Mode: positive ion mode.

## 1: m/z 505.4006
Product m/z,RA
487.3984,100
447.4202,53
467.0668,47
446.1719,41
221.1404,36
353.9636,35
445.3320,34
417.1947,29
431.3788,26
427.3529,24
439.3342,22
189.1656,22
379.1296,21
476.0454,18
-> Mass differences fit C6H6 to 427.3529. RT 2744 s.

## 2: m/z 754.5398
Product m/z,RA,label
184.0278,100,C8H9O3P+•
694.5353,33,
695.5532,23,
571.5335,12,
570.5730,10,
185.0315,9,
735.6688,7,
693.8774,6,
696.6172,5,
736.6464,5,
572.6130,4,
737.3076,3,
657.8878,3,
707.6268,3,
-> Ion formula probably C42H77NO8P+. RT 2757 s.

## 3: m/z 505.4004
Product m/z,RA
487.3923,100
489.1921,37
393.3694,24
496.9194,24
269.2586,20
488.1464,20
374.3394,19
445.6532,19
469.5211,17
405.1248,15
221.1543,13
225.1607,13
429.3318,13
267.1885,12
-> Ion formula probably C30H53N2O4+. RT 2805 s.

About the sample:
Sample origin: Homo sapiens
Instrument: LTQ Orbitrap Velos
This injection: material: cultured lung cells, lipid extract; treatment: mock infection; strain: Calu-3; method: lipidomics LC-MS/MS, positive mode, C18 column, LTQ Orbitrap Velos; time: 7 h; extract: MPLEx chloroform/methanol, organic phase (lipids)
Study: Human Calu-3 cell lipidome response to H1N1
Tags: omics, lipidomics, H7N9
Repository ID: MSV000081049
